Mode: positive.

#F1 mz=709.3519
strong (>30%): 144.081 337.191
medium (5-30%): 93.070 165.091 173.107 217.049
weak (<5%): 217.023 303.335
Small ions: 173.107 C11H13N2+, 144.081 C10H10N+, 93.070 C7H9+. No formula scored well. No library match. Retention 5.5 min.

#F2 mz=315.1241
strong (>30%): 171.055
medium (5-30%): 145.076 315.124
Ion C19H15N4O+, likely [M+H]+ of C19H14N4O; structure open. Confidence 0.89. Retention 5.9 min.
Annotated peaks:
- 145.076: C9H9N2+
- 171.055: C10H7N2O+
- 315.124: C19H15N4O+ precursor
Structure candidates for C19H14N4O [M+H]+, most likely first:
- 27% 1,3-di(quinolin-6-yl)urea, O=C(Nc1ccc2ncccc2c1)Nc1ccc2ncccc2c1
- 7% 1,3-di(quinolin-8-yl)urea, O=C(Nc1cccc2cccnc12)Nc1cccc2cccnc12
- 4% 1,3-di(isoquinolin-5-yl)urea, O=C(Nc1cccc2cnccc12)Nc1cccc2cnccc12
- 3% 1,3-di(quinolin-5-yl)urea, O=C(Nc1cccc2ncccc12)Nc1cccc2ncccc12
- 59% not listed

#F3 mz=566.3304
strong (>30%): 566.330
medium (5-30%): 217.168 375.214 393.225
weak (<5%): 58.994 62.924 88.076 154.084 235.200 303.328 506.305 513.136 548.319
Ion C28H49NNaO9+, likely [M+Na]+ of C28H49NO9; structure open. Another ion of the same compound would help confirm this. Confidence 0.87. Retention 5.9 min.
Annotated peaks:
- 88.076: C4H10NO+
- 154.084: C6H13NNaO2+
- 375.214: C20H32NaO5+
- 393.225: C20H34NaO6+
- 548.319: C28H47NNaO8+
- 566.330: C28H49NNaO9+ precursor

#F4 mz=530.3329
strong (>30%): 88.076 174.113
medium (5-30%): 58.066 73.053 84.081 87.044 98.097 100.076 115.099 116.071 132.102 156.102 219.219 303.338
Best ion formula, uncertain: C27H48NO9+. Likely class: Organooxygen compounds. Confidence 0.61. Retention 5.4 min.
Annotated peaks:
- 58.066: C3H8N+
- 84.081: C5H10N+
- 87.044: C4H7O2+
- 88.076: C4H10NO+
- 98.097: C6H12N+
- 100.076: C5H10NO+
- 116.071: C5H10NO2+
- 132.102: C6H14NO2+
- 156.102: C8H14NO2+
- 174.113: C8H16NO3+

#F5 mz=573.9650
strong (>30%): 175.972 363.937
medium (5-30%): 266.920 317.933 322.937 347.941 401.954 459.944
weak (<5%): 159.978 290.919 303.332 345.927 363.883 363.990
Reads as inorganic or metal-containing ion. Confidence 0.80. Retention 5.3 min.

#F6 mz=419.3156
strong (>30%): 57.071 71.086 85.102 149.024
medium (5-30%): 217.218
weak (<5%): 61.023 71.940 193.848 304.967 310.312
Ion C26H43O4+, likely [M+H]+ of C26H42O4; structure open. Likely class: Benzene and substituted derivatives. Confidence 0.97. Retention 5.7 min.
Annotated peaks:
- 57.071: C4H9+
- 71.086: C5H11+
- 85.102: C6H13+
- 149.024: C8H5O3+
Structure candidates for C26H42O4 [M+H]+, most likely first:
- 30% Diisononyl phthalate, CC(C)CCCCCCOC(=O)c1ccccc1C(=O)OCCCCCCC(C)C
- 5% Bis(3,5,5-trimethylhexyl) phthalate, CC(CCOC(=O)c1ccccc1C(=O)OCCC(C)CC(C)(C)C)CC(C)(C)C
- 3% bis(2,4-dimethylheptyl) benzene-1,2-dicarboxylate, CCCC(C)CC(C)COC(=O)c1ccccc1C(=O)OCC(C)CC(C)CCC
- 62% not listed

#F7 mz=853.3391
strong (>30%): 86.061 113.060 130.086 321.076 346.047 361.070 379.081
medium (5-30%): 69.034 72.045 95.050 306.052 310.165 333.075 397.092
Small ions: 130.086 C6H12NO2+, 113.060 C6H9O2+, 95.050 C6H7O+, 86.061 C4H8NO+. No formula scored well. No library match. Retention 6.1 min.

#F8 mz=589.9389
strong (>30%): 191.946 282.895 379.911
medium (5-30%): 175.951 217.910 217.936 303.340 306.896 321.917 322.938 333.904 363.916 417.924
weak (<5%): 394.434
Reads as inorganic or metal-containing ion. Confidence 0.80. Retention 5.3 min.

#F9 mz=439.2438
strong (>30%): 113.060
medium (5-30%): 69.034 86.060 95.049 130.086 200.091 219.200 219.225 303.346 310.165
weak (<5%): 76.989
Small ions: 130.086 C6H12NO2+, 113.060 C6H9O2+, 95.049 C6H7O+, 86.060 C4H8NO+. Candidate ion formulas, none certain: C22H35N2O7+ (60% of fragment height). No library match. Retention 6.0 min.

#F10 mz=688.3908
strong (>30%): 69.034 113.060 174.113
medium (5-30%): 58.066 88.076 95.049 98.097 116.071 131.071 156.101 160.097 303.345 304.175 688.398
Ion C34H58NO13+, likely [M+H]+ of C34H57NO13; structure open. Confidence 0.73. Retention 5.4 min.
Annotated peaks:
- 58.066: C3H8N+
- 69.034: C4H5O+
- 88.076: C4H10NO+
- 95.049: C6H7O+
- 98.097: C6H12N+
- 113.060: C6H9O2+
- 116.071: C5H10NO2+
- 131.071: C6H11O3+
- 156.101: C8H14NO2+
- 160.097: C7H14NO3+
- 174.113: C8H16NO3+
- 304.175: C14H26NO6+
- 688.398: C34H58NO13+ precursor

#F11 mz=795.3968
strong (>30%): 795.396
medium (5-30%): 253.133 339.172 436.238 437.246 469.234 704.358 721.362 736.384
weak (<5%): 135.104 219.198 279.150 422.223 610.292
Best ion formula, uncertain: C45H55N4O9+. Confidence 0.70. Retention 5.6 min.
Annotated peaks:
- 135.104: C9H13N+•
- 219.198: C15H25N+•
- 279.150: C18H19N2O+
- 422.223: C28H28N3O+
- 437.246: C29H31N3O+•
- 469.234: C26H33N2O6+
- 610.292: C36H40N3O6+
- 795.396: C45H55N4O9+ precursor
Structure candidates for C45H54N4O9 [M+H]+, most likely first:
- 21% CCC1=CC2CC(C(=O)OC)(c3cc4c(cc3OC)N(C)C3C(O)(C(=O)OC)C(OC(C)=O)C5(CC)C=CCN6CCC43C65)c3[nH]c4ccccc4c3C[N+]([O-])(C1)C2
- 5% CCC1(O)CC2CC(C(=O)OC)(c3cc4c(cc3OC)NC3C(O)(C(=O)OC)C(OC(C)=O)C5(CC)C=CCN6CCC43C65)C3=Nc4ccccc4C34CCN(C1)C24
- 3% CCC1=CC2CN(C1)CC1=C([NH+]([O-])c3ccccc31)C(C(=O)OC)(c1cc3c(cc1OC)N(C)C1C(O)(C(=O)OC)C(OC(C)=O)C4(CC)C=CCN5CCC31C54)C2
- 71% not listed

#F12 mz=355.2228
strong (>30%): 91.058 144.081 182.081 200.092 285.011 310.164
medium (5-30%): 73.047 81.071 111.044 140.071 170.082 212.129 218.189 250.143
Mass differences fit C2H7N to 310.164. Small ions: 170.082 C8H12NO3+, 144.081 C10H10N+, 140.071 C7H10NO2+, 111.044 C6H7O2+. Candidate ion formulas, none certain: C18H31N2O5+ (67% of fragment height). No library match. Retention 5.9 min.

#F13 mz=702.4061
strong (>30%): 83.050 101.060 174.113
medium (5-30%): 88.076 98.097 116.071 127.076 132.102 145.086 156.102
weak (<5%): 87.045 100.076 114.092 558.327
Tentatively Turimycin, COC1C(O)CC(=O)OC(C)CC=CC=CC(O)C(C)CC(CC=O)C1OC1OC(C)C(OC2CC(C)(O)C(O)C(C)O2)C(N(C)C)C1O or a related isomer (C35H59NO13, [M+H]+). Likely class: Organooxygen compounds. Confidence 0.53. Retention 5.6 min.
Annotated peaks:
- 83.050: C5H7O+
- 88.076: C4H10NO+
- 98.097: C6H12N+
- 100.076: C5H10NO+
- 101.060: C5H9O2+
- 116.071: C5H10NO2+
- 127.076: C7H11O2+
- 132.102: C6H14NO2+
- 145.086: C7H13O3+
- 156.102: C8H14NO2+
- 174.113: C8H16NO3+
- 558.327: C28H48NO10+
Structure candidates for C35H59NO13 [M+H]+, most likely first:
- 46% Turimycin, COC1C(O)CC(=O)OC(C)CC=CC=CC(O)C(C)CC(CC=O)C1OC1OC(C)C(OC2CC(C)(O)C(O)C(C)O2)C(N(C)C)C1O
- 54% not listed

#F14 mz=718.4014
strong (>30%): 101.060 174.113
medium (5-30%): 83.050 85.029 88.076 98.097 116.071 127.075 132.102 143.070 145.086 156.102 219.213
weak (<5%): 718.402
Tentatively COC1C(O)CC(=O)OC(C)C(O)C=CC=CC(O)C(C)CC(CC=O)C1OC1OC(C)C(OC2CC(C)(O)C(O)C(C)O2)C(N(C)C)C1O or a related isomer (C35H59NO14, [M+H]+). Likely class: Organooxygen compounds. Confidence 0.53. Retention 5.4 min.
Annotated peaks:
- 83.050: C5H7O+
- 85.029: C4H5O2+
- 88.076: C4H10NO+
- 98.097: C6H12N+
- 101.060: C5H9O2+
- 116.071: C5H10NO2+
- 127.075: C7H11O2+
- 132.102: C6H14NO2+
- 143.070: C7H11O3+
- 145.086: C7H13O3+
- 156.102: C8H14NO2+
- 174.113: C8H16NO3+
- 718.402: C35H60NO14+ precursor
Structure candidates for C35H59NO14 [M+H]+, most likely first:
- 35% COC1C(O)CC(=O)OC(C)C(O)C=CC=CC(O)C(C)CC(CC=O)C1OC1OC(C)C(OC2CC(C)(O)C(O)C(C)O2)C(N(C)C)C1O
- 65% not listed

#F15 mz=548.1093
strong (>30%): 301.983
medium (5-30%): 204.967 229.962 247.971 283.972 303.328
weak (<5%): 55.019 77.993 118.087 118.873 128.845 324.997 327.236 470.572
Reads as inorganic or metal-containing ion. Confidence 0.65. Retention 5.9 min.

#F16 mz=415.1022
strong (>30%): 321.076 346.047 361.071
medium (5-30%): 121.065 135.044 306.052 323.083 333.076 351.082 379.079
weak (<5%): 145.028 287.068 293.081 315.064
Likely Adriamycinone, COc1cccc2c1C(=O)c1c(O)c3c(c(O)c1C2=O)CC(O)(C(=O)CO)CC3O (C21H18O9, [M+H]+). Likely class: Naphthacenes. Confidence 0.78. Retention 6.1 min.
Annotated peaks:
- 121.065: C8H9O+
- 135.044: C8H7O2+ methylenedioxybenzyl or methoxybenzoyl
- 145.028: C9H5O2+
- 321.076: C19H13O5+
- 333.076: C20H13O5+
- 361.071: C21H13O6+
Structure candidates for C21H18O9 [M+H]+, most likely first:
- 78% Adriamycinone, COc1cccc2c1C(=O)c1c(O)c3c(c(O)c1C2=O)CC(O)(C(=O)CO)CC3O
- 22% not listed

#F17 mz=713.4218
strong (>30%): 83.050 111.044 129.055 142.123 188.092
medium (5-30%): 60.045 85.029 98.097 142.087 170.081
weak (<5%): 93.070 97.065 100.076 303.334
Best ion formula, uncertain: C36H61N2O12+. Confidence 0.77. Retention 6.0 min.
Annotated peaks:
- 60.045: C2H6NO+
- 83.050: C5H7O+
- 85.029: C4H5O2+
- 98.097: C6H12N+
- 111.044: C6H7O2+
- 129.055: C6H9O3+
- 142.087: C7H12NO2+
- 142.123: C8H16NO+
- 170.081: C8H12NO3+
- 188.092: C8H14NO4+

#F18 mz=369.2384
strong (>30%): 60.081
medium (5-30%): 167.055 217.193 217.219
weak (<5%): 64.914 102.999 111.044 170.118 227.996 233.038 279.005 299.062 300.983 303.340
Best ion formula, uncertain: C19H33N2O5+. Confidence 0.60. Retention 6.0 min.
Annotated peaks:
- 60.081: C3H10N+
- 111.044: C6H7O2+

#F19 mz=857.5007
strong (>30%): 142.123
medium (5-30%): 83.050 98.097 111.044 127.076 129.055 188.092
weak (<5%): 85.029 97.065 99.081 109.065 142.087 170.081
Best ion formula, uncertain: C43H73N2O15+. Likely class: Organooxygen compounds. Confidence 0.74. Retention 6.0 min.
Annotated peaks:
- 83.050: C5H7O+
- 98.097: C6H12N+
- 111.044: C6H7O2+
- 127.076: C7H11O2+
- 129.055: C6H9O3+
- 142.123: C8H16NO+
- 188.092: C8H14NO4+

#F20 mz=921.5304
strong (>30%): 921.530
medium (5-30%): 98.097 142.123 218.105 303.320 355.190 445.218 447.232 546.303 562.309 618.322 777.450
Tentatively Spiramycin III, CCC(=O)OC1CC(=O)OC(C)CC=CC=CC(OC2CCC(N(C)C)C(C)O2)C(C)CC(CC=O)C(OC2OC(C)C(OC3CC(C)(O)C(O)C(C)O3)C(N(C)C)C2O)C1OC (C46H78N2O15, [M+Na]+). Confidence 0.57. Retention 5.4 min.
Annotated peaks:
- 98.097: C6H12N+
- 142.123: C8H16NO+
- 218.105: C12H14N2O2+•
- 355.190: C22H27O4+
- 546.303: C28H45NNaO8+
- 562.309: C23H48NO14+
- 777.450: C39H66N2NaO12+
- 921.530: C46H78N2NaO15+ precursor
Structure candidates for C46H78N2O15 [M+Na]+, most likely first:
- 57% Spiramycin III, CCC(=O)OC1CC(=O)OC(C)CC=CC=CC(OC2CCC(N(C)C)C(C)O2)C(C)CC(CC=O)C(OC2OC(C)C(OC3CC(C)(O)C(O)C(C)O3)C(N(C)C)C2O)C1OC
- 3% CCC(=O)OC1C(OC2C(CC=O)CC(C)C(OC3CCC(N(C)C)C(C)O3)C=CC=CCC(C)OC(=O)CC(O)C2OC)OC(C)C(OC2CC(C)(O)C(O)C(C)O2)C1N(C)C
- 40% not listed

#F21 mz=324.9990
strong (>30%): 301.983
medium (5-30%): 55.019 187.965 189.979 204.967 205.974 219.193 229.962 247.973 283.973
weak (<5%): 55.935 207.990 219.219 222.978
Reads as inorganic or metal-containing ion. Confidence 0.80. Retention 5.7 min.

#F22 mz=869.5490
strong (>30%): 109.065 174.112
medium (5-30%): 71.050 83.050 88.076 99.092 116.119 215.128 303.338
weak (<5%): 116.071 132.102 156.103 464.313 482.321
Small ions: 174.112 C8H16NO3+, 116.119 C5H14N3+, 109.065 C7H9O+, 99.092 C5H11N2+. No formula scored well. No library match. Retention 5.9 min.

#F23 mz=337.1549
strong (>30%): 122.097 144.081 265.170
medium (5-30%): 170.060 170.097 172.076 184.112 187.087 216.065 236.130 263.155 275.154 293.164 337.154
Ion C20H21N2O3+, likely [M+H]+ of C20H20N2O3; structure open. Confidence 0.73. Retention 5.1 min.
Annotated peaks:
- 122.097: C8H12N+
- 144.081: C10H10N+
- 170.060: C11H8NO+
- 170.097: C12H12N+
- 172.076: C11H10NO+
- 184.112: C13H14N+
- 187.087: C11H11N2O+
- 216.065: C12H10NO3+
- 263.155: C18H19N2+
- 265.170: C18H21N2+
- 275.154: C19H19N2+
- 293.164: C19H21N2O+
- 337.154: C20H21N2O3+ precursor

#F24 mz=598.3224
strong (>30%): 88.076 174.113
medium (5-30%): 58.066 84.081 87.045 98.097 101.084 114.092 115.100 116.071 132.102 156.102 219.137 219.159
Tentatively COC1C(OC(C)=O)CC(=O)OC(C)CC=CC=CC(=O)C(C)CC(CC=O)C1OC1OC(C)C(O)C(N(C)C)C1O or a related isomer (C30H47NO11, [M+H]+). Confidence 0.52. Retention 5.5 min.
Annotated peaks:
- 58.066: C3H8N+
- 84.081: C5H10N+
- 87.045: C4H7O2+
- 88.076: C4H10NO+
- 98.097: C6H12N+
- 114.092: C6H12NO+
- 116.071: C5H10NO2+
- 132.102: C6H14NO2+
- 156.102: C8H14NO2+
- 174.113: C8H16NO3+
- 219.159: C11H23O4+
Structure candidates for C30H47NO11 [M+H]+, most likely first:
- 41% COC1C(OC(C)=O)CC(=O)OC(C)CC=CC=CC(=O)C(C)CC(CC=O)C1OC1OC(C)C(O)C(N(C)C)C1O
- 59% not listed

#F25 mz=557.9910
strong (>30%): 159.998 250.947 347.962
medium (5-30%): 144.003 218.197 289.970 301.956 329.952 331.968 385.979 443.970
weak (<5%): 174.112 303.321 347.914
Reads as inorganic or metal-containing ion. Confidence 0.80. Retention 5.3 min.

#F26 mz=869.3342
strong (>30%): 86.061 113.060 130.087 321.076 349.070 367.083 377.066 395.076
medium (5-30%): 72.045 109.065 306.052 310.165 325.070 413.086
Small ions: 130.087 C6H12NO2+, 113.060 C6H9O2+, 109.065 C7H9O+, 86.061 C4H8NO+, 72.045 C3H6NO+. No formula scored well. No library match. Retention 6.0 min.

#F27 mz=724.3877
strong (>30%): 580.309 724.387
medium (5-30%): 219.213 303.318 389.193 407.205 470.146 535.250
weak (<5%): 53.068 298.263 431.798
Ion C35H59NNaO13+, likely [M+Na]+ of C35H59NO13; structure open. Likely class: Organooxygen compounds. Confidence 0.74. Retention 5.6 min.
Annotated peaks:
- 389.193: C20H30NaO6+
- 407.205: C20H32NaO7+
- 580.309: C28H47NNaO10+
- 724.387: C35H59NNaO13+ precursor
Structure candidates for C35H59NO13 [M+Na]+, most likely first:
- 46% Turimycin, COC1C(O)CC(=O)OC(C)CC=CC=CC(O)C(C)CC(CC=O)C1OC1OC(C)C(OC2CC(C)(O)C(O)C(C)O2)C(N(C)C)C1O
- 54% not listed

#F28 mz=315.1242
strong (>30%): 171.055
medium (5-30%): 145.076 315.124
Ion C19H15N4O+, likely [M+H]+ of C19H14N4O; structure open. Confidence 0.89. Retention 5.2 min.
Annotated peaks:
- 145.076: C9H9N2+
- 171.055: C10H7N2O+
- 315.124: C19H15N4O+ precursor
Structure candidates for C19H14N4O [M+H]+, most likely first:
- 27% 1,3-di(quinolin-6-yl)urea, O=C(Nc1ccc2ncccc2c1)Nc1ccc2ncccc2c1
- 7% 1,3-di(quinolin-8-yl)urea, O=C(Nc1cccc2cccnc12)Nc1cccc2cccnc12
- 4% 1,3-di(isoquinolin-5-yl)urea, O=C(Nc1cccc2cnccc12)Nc1cccc2cnccc12
- 3% 1,3-di(quinolin-5-yl)urea, O=C(Nc1cccc2ncccc12)Nc1cccc2ncccc12
- 59% not listed

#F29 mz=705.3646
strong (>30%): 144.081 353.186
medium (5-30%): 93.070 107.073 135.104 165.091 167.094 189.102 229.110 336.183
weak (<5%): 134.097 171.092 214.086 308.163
Best ion formula, uncertain: C42H49N4O6+. Confidence 0.70. Retention 6.1 min.
Annotated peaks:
- 93.070: C7H9+
- 134.097: C9H12N+
- 135.104: C9H13N+•
- 144.081: C10H10N+
- 165.091: C10H13O2+
- 171.092: C11H11N2+
- 189.102: C11H13N2O+
- 214.086: C13H12NO2+
- 229.110: C14H15NO2+•
- 336.183: C21H24N2O2+•
- 353.186: C21H25N2O3+

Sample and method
Acquired on: Q Exactive HF
Preparation in this study: Mixture of known natural product standards analysed on a Q Exactive HF with DDA MS/MS or all-ion fragmentation.
Method: data dependent acquisition MS/MS (DDA), Q Exactive HF
Material: mixture of known natural products
Run type: standard
Project: DDA MS/MS and AIF of a mixture of known Natural Products.
